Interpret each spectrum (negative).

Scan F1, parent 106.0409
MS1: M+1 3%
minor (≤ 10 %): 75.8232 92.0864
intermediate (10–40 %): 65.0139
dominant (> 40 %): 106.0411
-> Tentative composition C5H4N3-. It comes off at 572 s. Energy setting: 40.

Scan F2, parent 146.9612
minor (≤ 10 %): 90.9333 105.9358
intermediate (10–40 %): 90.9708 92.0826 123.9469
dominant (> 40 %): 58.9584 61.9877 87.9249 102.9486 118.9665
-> Likely inorganic or metal-containing ion. The spectrum may be mixed. It comes off at 573 s. Energy setting: 40.

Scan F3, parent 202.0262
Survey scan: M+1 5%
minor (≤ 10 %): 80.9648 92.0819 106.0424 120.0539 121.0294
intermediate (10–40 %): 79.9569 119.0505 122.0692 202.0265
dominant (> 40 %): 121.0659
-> Ion formula C8H9O4S-; adduct and structure open. Likely class: Organic sulfuric acids and derivatives. What was isolated is the M+1 isotope of that ion. It comes off at 574 s. Energy setting: 40.

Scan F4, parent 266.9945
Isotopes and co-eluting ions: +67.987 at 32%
minor (≤ 10 %): 171.9443 239.9148
intermediate (10–40 %): 199.0080 [C8H7O4S-]
dominant (> 40 %): 119.0504 [C8H7O-]
-> Tentatively ethyl 4-hydroxybenzoate sulfate, CCOC(=O)c1ccc(OS(=O)(=O)O)cc1 (C9H10O6S, [M+Na-2H]-). This ion alone may not settle the call. It comes off at 575 s. Energy setting: 40.

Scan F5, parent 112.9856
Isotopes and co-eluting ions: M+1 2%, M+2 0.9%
minor (≤ 10 %): 84.9904 112.9857 [C2F3O2- precursor]
dominant (> 40 %): 68.9952 [CF3-]
-> [M-H]- of C2HF3O2, probably Trifluoroacetic acid, O=C(O)C(F)(F)F. It comes off at 575 s. Energy setting: 40.
Structure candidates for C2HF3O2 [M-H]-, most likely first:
  0.81 Trifluoroacetic acid, O=C(O)C(F)(F)F
  0.19 something else

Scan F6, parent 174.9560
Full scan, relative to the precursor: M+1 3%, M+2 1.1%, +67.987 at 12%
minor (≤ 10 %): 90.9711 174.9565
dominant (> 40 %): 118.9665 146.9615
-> Likely calcium adduct ion: CaC3H3O6-. It comes off at 576 s. Energy setting: 40.

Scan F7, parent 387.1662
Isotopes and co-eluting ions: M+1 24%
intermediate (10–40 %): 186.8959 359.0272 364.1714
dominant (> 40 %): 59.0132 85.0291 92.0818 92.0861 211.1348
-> Ion formula C18H27O9-; adduct and structure open. This scan alone may not settle the call. Some main peaks are unassigned, so the spectrum may be mixed. It comes off at 577 s. Energy setting: 40.

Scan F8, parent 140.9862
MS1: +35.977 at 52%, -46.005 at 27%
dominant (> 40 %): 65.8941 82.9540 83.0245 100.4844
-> Tentative composition C2H5O5S-. Some main peaks are unassigned, so the spectrum may be mixed. It comes off at 579 s. Energy setting: 40.

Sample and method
Species: Canis lupus familiaris
Mass spectrometer: Thermo Q Exactive Orbitrap
Material: serum
Sample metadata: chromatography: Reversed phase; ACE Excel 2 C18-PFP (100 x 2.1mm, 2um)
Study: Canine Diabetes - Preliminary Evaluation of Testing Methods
